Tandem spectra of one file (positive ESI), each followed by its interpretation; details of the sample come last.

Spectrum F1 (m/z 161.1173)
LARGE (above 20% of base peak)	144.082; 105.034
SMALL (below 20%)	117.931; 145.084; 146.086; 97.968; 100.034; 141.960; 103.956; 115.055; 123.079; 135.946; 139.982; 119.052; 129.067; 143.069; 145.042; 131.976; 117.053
Ion formula probably C8H17O3+. This ion alone may not settle the call. Much of the strong signal is not assigned to this ion. Eluted at 1.5 min.

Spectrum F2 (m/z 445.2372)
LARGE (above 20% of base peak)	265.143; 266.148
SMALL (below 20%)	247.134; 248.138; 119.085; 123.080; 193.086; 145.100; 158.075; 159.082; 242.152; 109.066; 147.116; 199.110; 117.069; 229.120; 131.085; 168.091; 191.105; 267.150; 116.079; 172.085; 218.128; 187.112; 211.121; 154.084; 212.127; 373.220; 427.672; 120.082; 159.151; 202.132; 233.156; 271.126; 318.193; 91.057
Ion formula probably C22H37O9+. Eluted at 2.5 min.
Annotated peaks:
265.143 C15H21O4+
193.086 C11H13O3+
123.080 C8H11O+
119.085 C9H11+

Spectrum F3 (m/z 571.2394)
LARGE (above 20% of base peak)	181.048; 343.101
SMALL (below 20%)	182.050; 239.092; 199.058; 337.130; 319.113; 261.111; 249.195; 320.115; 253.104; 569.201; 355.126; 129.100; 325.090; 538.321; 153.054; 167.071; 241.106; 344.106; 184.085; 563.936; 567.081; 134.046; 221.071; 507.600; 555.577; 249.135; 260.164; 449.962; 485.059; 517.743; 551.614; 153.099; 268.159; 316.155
Ion formula probably C27H39O13+. Eluted at 2.6 min.
Annotated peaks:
355.126 C13H23O11+
343.101 C15H19O9+
337.130 C17H21O7+
325.090 C15H17O8+
319.113 C17H19O6+
261.111 C15H17O4+
253.104 C13H17O5+
241.106 C12H17O5+
239.092 C12H15O5+
199.058 C9H11O5+
181.048 C9H9O4+
167.071 C9H11O3+
153.054 C8H9O3+

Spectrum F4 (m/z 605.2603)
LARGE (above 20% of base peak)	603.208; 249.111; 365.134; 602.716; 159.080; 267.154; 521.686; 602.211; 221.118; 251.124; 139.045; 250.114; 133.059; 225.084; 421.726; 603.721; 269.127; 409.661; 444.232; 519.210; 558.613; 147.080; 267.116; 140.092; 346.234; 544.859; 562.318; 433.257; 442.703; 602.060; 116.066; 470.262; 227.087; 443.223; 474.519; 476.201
Ion formula probably C29H42NaO12+. This ion alone may not settle the call. Eluted at 2.7 min.

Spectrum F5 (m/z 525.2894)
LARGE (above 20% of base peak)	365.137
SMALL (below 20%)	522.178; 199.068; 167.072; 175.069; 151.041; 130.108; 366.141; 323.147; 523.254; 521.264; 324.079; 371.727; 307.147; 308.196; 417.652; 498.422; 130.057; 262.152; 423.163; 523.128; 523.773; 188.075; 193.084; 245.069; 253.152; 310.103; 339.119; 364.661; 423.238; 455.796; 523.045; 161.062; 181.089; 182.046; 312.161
Ion formula probably C24H45O12+. This ion alone may not settle the call. Much of the strong signal is not assigned to this ion. Eluted at 3.0 min.

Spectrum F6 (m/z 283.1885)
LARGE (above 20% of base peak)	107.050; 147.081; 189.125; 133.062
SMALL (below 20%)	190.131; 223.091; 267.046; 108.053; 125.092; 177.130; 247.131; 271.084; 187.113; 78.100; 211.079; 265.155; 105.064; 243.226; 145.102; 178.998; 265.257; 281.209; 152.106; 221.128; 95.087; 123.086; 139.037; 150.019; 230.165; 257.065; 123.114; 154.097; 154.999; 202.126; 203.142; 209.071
Ion formula probably C16H27O4+. This scan alone may not settle the call. Eluted at 3.5 min.
Annotated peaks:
203.142 C14H19O+ (loss of C2H8O3)
189.125 C13H17O+ (loss of C3H10O3)
147.081 C10H11O+
145.102 C11H13+
139.037 C7H7O3+
133.062 C9H9O+
123.114 C9H15+
107.050 C7H7O+

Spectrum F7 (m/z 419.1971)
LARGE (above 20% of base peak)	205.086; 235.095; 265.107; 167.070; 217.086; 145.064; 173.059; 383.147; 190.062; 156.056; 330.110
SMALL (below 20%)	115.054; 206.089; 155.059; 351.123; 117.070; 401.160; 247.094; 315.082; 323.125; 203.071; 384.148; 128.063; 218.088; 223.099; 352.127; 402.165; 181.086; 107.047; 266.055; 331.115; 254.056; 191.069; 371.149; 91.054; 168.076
Likely metal adduct ion. Eluted at 3.6 min.

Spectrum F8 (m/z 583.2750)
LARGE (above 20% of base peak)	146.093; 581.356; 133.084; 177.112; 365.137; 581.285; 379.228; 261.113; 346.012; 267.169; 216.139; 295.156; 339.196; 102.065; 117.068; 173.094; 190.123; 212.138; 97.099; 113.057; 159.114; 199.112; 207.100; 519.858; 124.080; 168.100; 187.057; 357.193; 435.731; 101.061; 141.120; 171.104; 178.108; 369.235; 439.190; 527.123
Ion formula probably C38H40NaO4+. This ion alone may not settle the call. Eluted at 4.4 min.

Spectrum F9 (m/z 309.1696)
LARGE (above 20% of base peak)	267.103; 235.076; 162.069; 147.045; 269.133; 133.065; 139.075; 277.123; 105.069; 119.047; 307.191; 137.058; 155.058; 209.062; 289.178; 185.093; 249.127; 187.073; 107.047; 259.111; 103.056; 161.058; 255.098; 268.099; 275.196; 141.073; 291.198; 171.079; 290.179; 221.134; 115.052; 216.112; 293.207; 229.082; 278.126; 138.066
Ion formula probably C17H25O5+. Much of the strong signal is not assigned to this ion. Eluted at 4.7 min.

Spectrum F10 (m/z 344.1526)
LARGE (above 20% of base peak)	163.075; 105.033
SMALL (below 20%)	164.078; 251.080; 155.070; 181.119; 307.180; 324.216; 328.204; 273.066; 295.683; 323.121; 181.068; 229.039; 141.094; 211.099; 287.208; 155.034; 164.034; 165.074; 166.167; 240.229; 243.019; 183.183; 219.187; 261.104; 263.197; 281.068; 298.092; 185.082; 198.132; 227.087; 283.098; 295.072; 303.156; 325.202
Ion formula probably C19H22NO5+. Eluted at 4.8 min.
Annotated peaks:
283.098 C17H15O4+ (loss of C2H7NO)
181.119 C11H17O2+
165.074 C6H13O5+
164.034 C8H6NO3+
163.075 C10H11O2+
155.070 C8H11O3+
155.034 C7H7O4+
105.033 C7H5O+

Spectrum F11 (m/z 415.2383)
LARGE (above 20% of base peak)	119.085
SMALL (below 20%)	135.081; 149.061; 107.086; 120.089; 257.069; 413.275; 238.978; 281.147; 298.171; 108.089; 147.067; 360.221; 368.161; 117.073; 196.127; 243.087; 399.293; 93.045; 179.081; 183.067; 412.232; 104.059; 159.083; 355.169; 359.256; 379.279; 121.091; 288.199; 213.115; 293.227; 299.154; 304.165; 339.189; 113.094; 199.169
Ion formula probably C27H31N2O2+. This scan alone may not settle the call. Eluted at 5.1 min.
Annotated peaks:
355.169 C25H23O2+ (loss of C2H8N2)
304.165 C21H22NO+
299.154 C21H19N2+
257.069 C17H9N2O+
199.169 C12H23O2+
179.081 C9H11N2O2+
135.081 C9H11O+
119.085 C9H11+
113.094 C7H13O+
107.086 C8H11+
93.045 C5H5N2+

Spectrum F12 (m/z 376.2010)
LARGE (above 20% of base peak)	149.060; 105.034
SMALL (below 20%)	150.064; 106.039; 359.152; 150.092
C17H30NO8+; most likely C17H26O8 as [M+NH4]+. No structure assigned. Likely class: Benzene and substituted derivatives. Eluted at 5.4 min.
Annotated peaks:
149.060 C9H9O2+
105.034 C7H5O+
Ranked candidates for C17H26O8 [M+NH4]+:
O=C(OCCOCCOCCOCCOCCOO)c1ccccc1 (in silico) 0.11
none of these 0.89

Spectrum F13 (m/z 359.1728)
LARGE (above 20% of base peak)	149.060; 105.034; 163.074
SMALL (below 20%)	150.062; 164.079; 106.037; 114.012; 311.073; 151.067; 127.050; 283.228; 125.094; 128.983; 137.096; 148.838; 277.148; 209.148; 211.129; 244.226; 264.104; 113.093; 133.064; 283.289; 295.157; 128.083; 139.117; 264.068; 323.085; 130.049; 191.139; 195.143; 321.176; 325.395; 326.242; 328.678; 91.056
Ion formula probably C17H27O8+. This ion alone may not settle the call. Eluted at 5.4 min.
Annotated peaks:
163.074 C10H11O2+
149.060 C9H9O2+
105.034 C7H5O+

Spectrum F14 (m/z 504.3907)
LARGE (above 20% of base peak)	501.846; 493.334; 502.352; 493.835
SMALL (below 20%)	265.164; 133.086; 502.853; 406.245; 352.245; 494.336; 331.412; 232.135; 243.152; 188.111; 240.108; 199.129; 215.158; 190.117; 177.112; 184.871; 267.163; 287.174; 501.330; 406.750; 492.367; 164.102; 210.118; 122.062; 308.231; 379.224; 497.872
Ion formula probably C25H55NNaO7+. This ion alone may not settle the call. Much of the strong signal is not assigned to this ion. Eluted at 7.1 min.

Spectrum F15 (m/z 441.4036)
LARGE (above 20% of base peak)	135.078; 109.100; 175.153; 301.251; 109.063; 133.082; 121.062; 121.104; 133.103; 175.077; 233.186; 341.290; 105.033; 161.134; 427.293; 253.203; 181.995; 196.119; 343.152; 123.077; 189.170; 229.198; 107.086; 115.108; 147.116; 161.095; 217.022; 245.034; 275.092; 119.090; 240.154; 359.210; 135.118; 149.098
Ion formula probably C31H53O+. This scan alone may not settle the call. Eluted at 8.1 min.

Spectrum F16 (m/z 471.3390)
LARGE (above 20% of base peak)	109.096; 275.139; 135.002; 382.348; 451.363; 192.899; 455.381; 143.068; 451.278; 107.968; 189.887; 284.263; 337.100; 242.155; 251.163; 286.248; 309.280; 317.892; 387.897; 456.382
Ion formula probably C28H48NaO4+. This ion alone may not settle the call. Eluted at 8.8 min.

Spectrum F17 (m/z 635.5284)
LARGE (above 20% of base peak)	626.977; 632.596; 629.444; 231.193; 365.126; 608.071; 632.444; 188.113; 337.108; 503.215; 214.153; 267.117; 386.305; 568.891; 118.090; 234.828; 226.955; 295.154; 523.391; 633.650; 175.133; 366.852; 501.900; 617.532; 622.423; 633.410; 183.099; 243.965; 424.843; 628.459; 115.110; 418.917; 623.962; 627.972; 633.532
Ion formula probably C39H71O6+. This scan alone may not settle the call. Eluted at 9.1 min.

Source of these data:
Source: Homo sapiens
Acquired on: maXis
Study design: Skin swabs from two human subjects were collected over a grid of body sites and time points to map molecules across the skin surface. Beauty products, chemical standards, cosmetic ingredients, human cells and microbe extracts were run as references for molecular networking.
Material: skin swab
Data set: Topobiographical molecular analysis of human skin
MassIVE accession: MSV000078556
